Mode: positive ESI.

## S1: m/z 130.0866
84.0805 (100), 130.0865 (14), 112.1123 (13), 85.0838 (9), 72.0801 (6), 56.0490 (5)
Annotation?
[M+H]+ of C6H11NO2; best candidate, uncertain: Pipecolic acid, O=C(O)C1CCCCN1. Class: Carboxylic acids and derivatives. Confidence 0.61. Elutes at 1.1 min.
Peak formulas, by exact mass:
  130.0865: C6H12NO2+ precursor
  84.0805: C5H10N+ (loss of CH2O2)
  72.0801: C4H10N+ (loss of C2H2O2)
  56.0490: C3H6N+ (loss of C3H6O2)
Chance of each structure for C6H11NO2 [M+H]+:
  61% Pipecolic acid, O=C(O)C1CCCCN1
  39% not listed

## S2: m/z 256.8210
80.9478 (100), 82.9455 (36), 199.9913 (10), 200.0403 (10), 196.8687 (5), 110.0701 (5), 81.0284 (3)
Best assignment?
Likely inorganic or metal-containing ion. Confidence 0.80. Elutes at 1.1 min.

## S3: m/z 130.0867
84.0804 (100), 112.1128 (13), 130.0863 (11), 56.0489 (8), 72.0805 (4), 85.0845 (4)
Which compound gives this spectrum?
[M+H]+ of C6H11NO2; best candidate, uncertain: Pipecolic acid, O=C(O)C1CCCCN1. Class: Carboxylic acids and derivatives. Confidence 0.61. Elutes at 1.1 min.
Peak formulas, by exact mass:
  130.0863: C6H12NO2+ precursor
  84.0804: C5H10N+ (loss of CH2O2)
  72.0805: C4H10N+ (loss of C2H2O2)
  56.0489: C3H6N+ (loss of C3H6O2)
Chance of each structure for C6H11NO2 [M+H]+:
  61% Pipecolic acid, O=C(O)C1CCCCN1
  39% not listed

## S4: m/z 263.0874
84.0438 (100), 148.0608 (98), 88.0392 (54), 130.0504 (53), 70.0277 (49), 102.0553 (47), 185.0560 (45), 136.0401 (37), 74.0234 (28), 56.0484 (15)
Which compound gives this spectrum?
Likely Asp-Glu, NC(CC(=O)O)C(=O)NC(CCC(=O)O)C(=O)O or a close isomer (C9H14N2O7, [M+H]+). Class: Carboxylic acids and derivatives. Confidence 0.74. Elutes at 1.3 min.
Peak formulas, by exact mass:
  185.0560: C7H9N2O4+ (loss of C2H6O3)
  148.0608: C5H10NO4+
  136.0401: C7H6NO2+
  130.0504: C5H8NO3+
  102.0553: C4H8NO2+
  88.0392: C3H6NO2+
  84.0438: C4H6NO+
  74.0234: C2H4NO2+
Chance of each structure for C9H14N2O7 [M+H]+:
  74% Asp-Glu, NC(CC(=O)O)C(=O)NC(CCC(=O)O)C(=O)O
  6% NC(CCC(=O)O)C(=O)NC(CC(=O)O)C(=O)O
  20% not listed

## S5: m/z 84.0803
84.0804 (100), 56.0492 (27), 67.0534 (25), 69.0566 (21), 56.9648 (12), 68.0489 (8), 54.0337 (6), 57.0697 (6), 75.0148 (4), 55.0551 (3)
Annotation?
C5H10N+; most likely C5H9N as [M+H]+. No structure assigned. A better scan would help confirm this. Confidence 0.75. Elutes at 1.1 min.
Peak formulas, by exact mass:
  84.0804: C5H10N+ precursor
  68.0489: C4H6N+ (loss of CH4)
  67.0534: C5H7+ (loss of NH3)
  57.0697: C4H9+ (loss of HCN)
  56.0492: C3H6N+ (loss of C2H4)
  55.0551: C4H7+ (loss of CH3N)
  54.0337: C3H4N+ (loss of C2H6)
Chance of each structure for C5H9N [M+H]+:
  19% Pentanenitrile, CCCCC#N
  9% 1-Piperideine, C1=NCCCC1
  3% 2,3-dimethylcycloprop-2-en-1-amine, CC1=C(C)C1N
  69% not listed

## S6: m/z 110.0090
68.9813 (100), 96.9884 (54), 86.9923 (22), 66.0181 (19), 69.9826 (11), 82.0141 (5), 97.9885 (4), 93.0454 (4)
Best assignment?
Probably not a sample metabolite as such: magnesium adduct ion, MgC3H4NO2+. Confidence 0.73. Elutes at 1.0 min.

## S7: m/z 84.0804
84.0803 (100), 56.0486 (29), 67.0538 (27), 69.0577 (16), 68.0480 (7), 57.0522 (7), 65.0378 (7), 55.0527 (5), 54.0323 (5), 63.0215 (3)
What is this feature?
C5H10N+; most likely C5H9N as [M+H]+. No structure assigned. A better scan would help confirm this. Confidence 0.75. Elutes at 1.1 min.
Peak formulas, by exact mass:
  84.0803: C5H10N+ precursor
  67.0538: C5H7+ (loss of NH3)
  56.0486: C3H6N+ (loss of C2H4)
Chance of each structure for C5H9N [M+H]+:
  19% Pentanenitrile, CCCCC#N
  9% 1-Piperideine, C1=NCCCC1
  3% 2,3-dimethylcycloprop-2-en-1-amine, CC1=C(C)C1N
  69% not listed

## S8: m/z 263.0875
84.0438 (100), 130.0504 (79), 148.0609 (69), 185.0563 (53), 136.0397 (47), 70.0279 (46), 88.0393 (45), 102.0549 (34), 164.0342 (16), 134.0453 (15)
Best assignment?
Likely Asp-Glu, NC(CC(=O)O)C(=O)NC(CCC(=O)O)C(=O)O or a close isomer (C9H14N2O7, [M+H]+). Class: Carboxylic acids and derivatives. Confidence 0.75. Elutes at 1.3 min.
Peak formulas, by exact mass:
  185.0563: C7H9N2O4+ (loss of C2H6O3)
  164.0342: C8H6NO3+ (loss of CH9NO4)
  148.0609: C5H10NO4+
  136.0397: C7H6NO2+
  134.0453: C4H8NO4+
  130.0504: C5H8NO3+
  102.0549: C4H8NO2+
  88.0393: C3H6NO2+
  84.0438: C4H6NO+
  70.0279: C3H4NO+
Chance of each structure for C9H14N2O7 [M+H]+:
  75% Asp-Glu, NC(CC(=O)O)C(=O)NC(CCC(=O)O)C(=O)O
  6% NC(CCC(=O)O)C(=O)NC(CC(=O)O)C(=O)O
  19% not listed

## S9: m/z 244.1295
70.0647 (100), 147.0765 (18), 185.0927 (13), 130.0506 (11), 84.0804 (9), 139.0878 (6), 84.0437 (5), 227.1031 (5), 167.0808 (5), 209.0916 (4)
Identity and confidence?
Likely Pro-Gln, NC(=O)CCC(NC(=O)C1CCCN1)C(=O)O or a close isomer (C10H17N3O4, [M+H]+). Class: Carboxylic acids and derivatives. Confidence 0.80. Elutes at 1.3 min.
Peak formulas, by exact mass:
  227.1031: C10H15N2O4+ (loss of NH3)
  209.0916: C10H13N2O3+ (loss of H2O + NH3)
  185.0927: C8H13N2O3+ (loss of C2H5NO)
  167.0808: C8H11N2O2+ (loss of C2H7NO2)
  147.0765: C5H11N2O3+ (loss of C5H7NO)
  139.0878: C7H11N2O+
  130.0506: C5H8NO3+
  84.0804: C5H10N+
  84.0437: C4H6NO+
  70.0647: C4H8N+
Chance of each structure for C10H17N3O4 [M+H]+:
  80% Pro-Gln, NC(=O)CCC(NC(=O)C1CCCN1)C(=O)O
  20% not listed

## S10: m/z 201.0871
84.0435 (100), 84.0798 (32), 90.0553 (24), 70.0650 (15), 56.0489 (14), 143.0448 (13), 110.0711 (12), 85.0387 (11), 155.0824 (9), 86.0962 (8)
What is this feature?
The ion is C8H13N2O4+. Class: Carboxylic acids and derivatives. A better scan would help confirm this. Confidence 0.97. Elutes at 1.3 min.
Peak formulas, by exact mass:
  155.0824: C7H11N2O2+ (loss of CH2O2)
  143.0448: C5H7N2O3+ (loss of C3H6O)
  90.0553: C3H8NO2+
  86.0962: C5H12N+
  84.0435: C4H6NO+
  70.0650: C4H8N+
  56.0489: C3H6N+

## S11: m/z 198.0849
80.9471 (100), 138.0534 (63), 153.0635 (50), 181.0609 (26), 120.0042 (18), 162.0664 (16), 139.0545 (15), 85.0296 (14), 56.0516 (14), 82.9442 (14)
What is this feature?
The ion is C6H13N3NaO3+. A better scan would help confirm this. Elutes at 1.2 min.

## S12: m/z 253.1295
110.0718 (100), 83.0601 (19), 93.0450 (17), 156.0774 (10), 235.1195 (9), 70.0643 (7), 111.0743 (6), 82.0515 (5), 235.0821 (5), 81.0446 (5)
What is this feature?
[M+H]+ of C11H16N4O3; a weak lead is Histidylproline, NC(Cc1c[nH]cn1)C(=O)N1CCCC1C(=O)O or something close to it. Class: Carboxylic acids and derivatives. Confidence 0.63. Elutes at 1.2 min.
Peak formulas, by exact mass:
  235.1195: C11H15N4O2+ (loss of H2O)
  156.0774: C6H10N3O2+ (loss of C5H7NO)
  110.0718: C5H8N3+
  93.0450: C5H5N2+
  83.0601: C4H7N2+
  81.0446: C4H5N2+
  70.0643: C4H8N+
Chance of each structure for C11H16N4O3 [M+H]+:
  42% Histidylproline, NC(Cc1c[nH]cn1)C(=O)N1CCCC1C(=O)O
  3% Pro-His, O=C(O)C(Cc1cnc[nH]1)NC(=O)C1CCCN1
  55% not listed

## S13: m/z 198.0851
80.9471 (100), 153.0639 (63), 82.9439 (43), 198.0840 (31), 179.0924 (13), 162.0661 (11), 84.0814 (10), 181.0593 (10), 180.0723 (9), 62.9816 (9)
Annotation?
The ion is C6H13N3NaO3+. A better scan would help confirm this. Much of the strong signal is not assigned to this ion. Elutes at 1.2 min.

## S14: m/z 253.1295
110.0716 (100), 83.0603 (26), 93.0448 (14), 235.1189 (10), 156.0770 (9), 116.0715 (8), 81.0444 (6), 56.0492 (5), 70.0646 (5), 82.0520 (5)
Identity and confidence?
[M+H]+ of C11H16N4O3; a weak lead is Histidylproline, NC(Cc1c[nH]cn1)C(=O)N1CCCC1C(=O)O or something close to it. Class: Carboxylic acids and derivatives. Confidence 0.63. Elutes at 1.3 min.
Peak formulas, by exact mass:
  235.1189: C11H15N4O2+ (loss of H2O)
  156.0770: C6H10N3O2+ (loss of C5H7NO)
  116.0715: C5H10NO2+
  110.0716: C5H8N3+
  93.0448: C5H5N2+
  83.0603: C4H7N2+
  81.0444: C4H5N2+
  70.0646: C4H8N+
  56.0492: C3H6N+
Chance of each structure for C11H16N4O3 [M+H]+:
  42% Histidylproline, NC(Cc1c[nH]cn1)C(=O)N1CCCC1C(=O)O
  3% Pro-His, O=C(O)C(Cc1cnc[nH]1)NC(=O)C1CCCN1
  55% not listed

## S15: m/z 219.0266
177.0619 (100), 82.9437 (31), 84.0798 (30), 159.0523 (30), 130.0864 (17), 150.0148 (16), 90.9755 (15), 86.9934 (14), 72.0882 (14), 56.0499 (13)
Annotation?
By mass alone: 56.0499 C3H6N+. Elutes at 1.2 min.

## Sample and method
Sample origin: Pseudomonas aeruginosa
Mass spectrometer: timsTOF Pro
Sample: extract: methanol; material: bacterial cell pellet; strain: isolate ZG302383; medium: LB medium; method: reversed-phase C18 LC-MS, ESI positive, timsTOF Pro; time: grown to OD600 about 2
Title: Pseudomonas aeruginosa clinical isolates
Keywords: Pseudomonas aeruginosa
MassIVE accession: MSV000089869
